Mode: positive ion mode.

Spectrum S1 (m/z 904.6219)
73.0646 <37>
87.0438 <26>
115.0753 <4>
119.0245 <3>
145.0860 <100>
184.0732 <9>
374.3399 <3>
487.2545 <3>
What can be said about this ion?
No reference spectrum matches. No formula scored well. Low-mass fragments fit 145.0860 C7H13O3+, 87.0438 C4H7O2+, 73.0646 C4H9O+. It comes off at 20.6 min.

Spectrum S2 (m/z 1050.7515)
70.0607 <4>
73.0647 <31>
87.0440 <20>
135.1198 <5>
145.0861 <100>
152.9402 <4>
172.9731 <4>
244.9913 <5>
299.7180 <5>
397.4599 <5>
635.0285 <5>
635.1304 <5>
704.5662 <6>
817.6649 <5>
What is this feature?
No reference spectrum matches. No formula scored well. Low-mass fragments fit 145.0861 C7H13O3+, 87.0440 C4H7O2+, 73.0647 C4H9O+. It comes off at 20.8 min.

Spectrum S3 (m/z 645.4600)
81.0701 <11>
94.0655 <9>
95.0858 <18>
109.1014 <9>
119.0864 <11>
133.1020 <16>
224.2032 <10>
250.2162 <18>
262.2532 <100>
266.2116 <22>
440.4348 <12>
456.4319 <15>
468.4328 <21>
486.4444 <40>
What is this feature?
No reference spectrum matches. No formula scored well. Low-mass fragments fit 109.1014 C8H13+, 95.0858 C7H11+, 94.0655 C6H8N+, 81.0701 C6H9+. It comes off at 20.9 min.

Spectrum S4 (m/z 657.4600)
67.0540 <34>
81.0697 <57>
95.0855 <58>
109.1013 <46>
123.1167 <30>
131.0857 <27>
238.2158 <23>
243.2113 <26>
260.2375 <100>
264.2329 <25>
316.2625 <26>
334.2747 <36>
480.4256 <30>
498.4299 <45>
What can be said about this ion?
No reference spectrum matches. No formula scored well. Low-mass fragments fit 123.1167 C9H15+, 109.1013 C8H13+, 95.0855 C7H11+, 81.0697 C6H9+, 67.0540 C5H7+. It comes off at 21.0 min.

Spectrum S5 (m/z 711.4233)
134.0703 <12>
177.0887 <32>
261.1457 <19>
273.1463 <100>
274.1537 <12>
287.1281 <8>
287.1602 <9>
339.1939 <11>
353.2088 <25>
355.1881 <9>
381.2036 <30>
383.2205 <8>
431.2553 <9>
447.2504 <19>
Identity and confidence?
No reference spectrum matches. Ranked ion formulas (unconfirmed): C43H60NaO7+ (90% of fragment height). It comes off at 21.0 min.

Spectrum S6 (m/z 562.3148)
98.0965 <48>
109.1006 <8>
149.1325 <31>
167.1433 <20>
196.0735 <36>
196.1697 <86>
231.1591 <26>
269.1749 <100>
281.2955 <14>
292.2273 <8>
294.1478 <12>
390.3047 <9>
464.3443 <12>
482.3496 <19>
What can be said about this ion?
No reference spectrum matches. No formula scored well. Losses from the precursor: HPO3 to 482.3496. Low-mass fragments fit 167.1433 C11H19O+, 149.1325 C11H17+, 98.0965 C6H12N+. It comes off at 21.0 min.

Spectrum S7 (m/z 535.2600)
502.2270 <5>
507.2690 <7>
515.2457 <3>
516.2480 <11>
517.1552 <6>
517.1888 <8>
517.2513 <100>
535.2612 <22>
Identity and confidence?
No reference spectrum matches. Ranked ion formulas (unconfirmed): C32H40O5P+ (47% of fragment height). It comes off at 21.3 min.

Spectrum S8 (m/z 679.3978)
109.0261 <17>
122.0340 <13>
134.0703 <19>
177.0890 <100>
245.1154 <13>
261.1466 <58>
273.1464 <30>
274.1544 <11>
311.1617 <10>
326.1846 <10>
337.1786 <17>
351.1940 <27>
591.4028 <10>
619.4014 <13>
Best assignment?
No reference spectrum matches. No formula scored well. It comes off at 21.4 min.

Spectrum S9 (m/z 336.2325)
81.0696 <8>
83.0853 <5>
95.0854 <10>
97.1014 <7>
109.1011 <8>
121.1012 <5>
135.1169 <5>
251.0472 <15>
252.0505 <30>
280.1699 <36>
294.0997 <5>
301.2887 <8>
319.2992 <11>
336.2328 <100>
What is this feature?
Composition C23H30NO+; not identified further. This scan alone may not settle the call. Estimated probability 0.94. It comes off at 21.7 min.

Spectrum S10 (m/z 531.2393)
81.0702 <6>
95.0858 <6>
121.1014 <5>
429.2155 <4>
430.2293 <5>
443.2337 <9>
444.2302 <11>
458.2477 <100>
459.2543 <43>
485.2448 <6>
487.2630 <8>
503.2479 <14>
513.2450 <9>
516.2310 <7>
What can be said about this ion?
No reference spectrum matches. No formula scored well. Low-mass fragments fit 95.0858 C7H11+, 81.0702 C6H9+. It comes off at 21.8 min.

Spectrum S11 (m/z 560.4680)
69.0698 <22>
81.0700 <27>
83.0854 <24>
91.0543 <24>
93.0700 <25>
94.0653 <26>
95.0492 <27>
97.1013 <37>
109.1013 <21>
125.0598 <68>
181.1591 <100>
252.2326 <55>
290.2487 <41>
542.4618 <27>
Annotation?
Main product ions: 252.2326 C16H30NO+, 181.1591 C12H21O+, 125.0598 C7H9O2+. Tentative composition C35H62NO4+. Estimated probability 0.60. It comes off at 21.9 min.

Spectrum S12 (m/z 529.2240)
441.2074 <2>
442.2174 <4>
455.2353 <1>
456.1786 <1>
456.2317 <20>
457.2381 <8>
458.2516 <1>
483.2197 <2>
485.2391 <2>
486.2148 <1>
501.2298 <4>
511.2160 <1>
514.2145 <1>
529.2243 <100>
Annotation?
Main product ions: 501.2298 C32H29N4O2+, 457.2381 C31H29N4+. Tentatively Cc1cc(C)c(-c2c3nc(cc4nc(cc5[nH]c(c6c7[nH]c2cc7C(=O)OC6=O)CC5(C)C)C=C4)C=C3)c(C)c1 or a related isomer (C33H28N4O3, [M+H]+). Estimated probability 0.51. It comes off at 22.0 min.
Structure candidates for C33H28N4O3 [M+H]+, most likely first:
- 30% Cc1cc(C)c(-c2c3nc(cc4nc(cc5[nH]c(c6c7[nH]c2cc7C(=O)OC6=O)CC5(C)C)C=C4)C=C3)c(C)c1
- 3% C=CC1=C(C)C2=NC1=CC1=NC(=CC3=NC4=C(C(=O)OC(=O)C4=C3C)C3=NC(=C2)C(C)=C3C=CC)C(CC)=C1C (in silico)
- 67% other

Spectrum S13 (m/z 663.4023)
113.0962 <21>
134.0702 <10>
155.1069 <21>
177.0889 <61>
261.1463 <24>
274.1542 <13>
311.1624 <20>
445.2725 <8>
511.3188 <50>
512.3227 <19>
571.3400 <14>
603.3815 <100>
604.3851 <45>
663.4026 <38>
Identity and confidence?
Fragments: 511.3188 C33H44NaO3+, 261.1463 C14H22NaO3+, 177.0889 C9H14NaO2+. C42H56NaO5+; most likely C42H56O5 as [M+Na]+. No structure assigned. Estimated probability 0.78. It comes off at 22.0 min.
Structure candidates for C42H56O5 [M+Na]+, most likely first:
- 33% Crassostreaxanthin A acetate, CC(=O)CC1CC(C)C(C)(CC(=O)C(C)=CC=CC(C)=CC=CC=C(C)C=CC=C(C)C#CC2=C(C)CC(OC(C)=O)CC2(C)C)O1
- 67% other

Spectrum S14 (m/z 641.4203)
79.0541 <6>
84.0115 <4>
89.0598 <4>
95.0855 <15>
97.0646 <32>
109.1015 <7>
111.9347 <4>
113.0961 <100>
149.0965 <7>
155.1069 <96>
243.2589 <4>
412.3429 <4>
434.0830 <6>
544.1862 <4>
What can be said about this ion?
Assigned ions: 155.1069 C9H15O2+, 113.0961 C7H13O+, 97.0646 C6H9O+, 95.0855 C7H11+. Tentatively Crassostreaxanthin A acetate, CC(=O)CC1CC(C)C(C)(CC(=O)C(C)=CC=CC(C)=CC=CC=C(C)C=CC=C(C)C#CC2=C(C)CC(OC(C)=O)CC2(C)C)O1 (C42H56O5, [M+H]+). Estimated probability 0.64. It comes off at 22.0 min.
Structure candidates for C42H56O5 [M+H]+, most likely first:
- 64% Crassostreaxanthin A acetate, CC(=O)CC1CC(C)C(C)(CC(=O)C(C)=CC=CC(C)=CC=CC=C(C)C=CC=C(C)C#CC2=C(C)CC(OC(C)=O)CC2(C)C)O1
- 36% other

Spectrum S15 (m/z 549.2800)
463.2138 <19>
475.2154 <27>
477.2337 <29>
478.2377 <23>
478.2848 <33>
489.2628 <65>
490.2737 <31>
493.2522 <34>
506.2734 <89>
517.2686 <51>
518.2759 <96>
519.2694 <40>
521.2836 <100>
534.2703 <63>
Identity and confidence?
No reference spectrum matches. No formula scored well. Losses from the precursor: CH2O to 519.2694, HNCO to 506.2734. It comes off at 22.2 min.

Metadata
Source given for the study: environmental samples
Acquired on: Q Exactive
Study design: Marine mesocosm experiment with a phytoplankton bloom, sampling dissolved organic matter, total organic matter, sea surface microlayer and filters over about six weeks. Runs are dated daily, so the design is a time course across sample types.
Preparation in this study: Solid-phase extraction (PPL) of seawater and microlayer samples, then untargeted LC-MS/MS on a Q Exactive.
Setting: seaspray mesocosm
Material: total organic matter
Extract: solid-phase extraction (PPL)
Study: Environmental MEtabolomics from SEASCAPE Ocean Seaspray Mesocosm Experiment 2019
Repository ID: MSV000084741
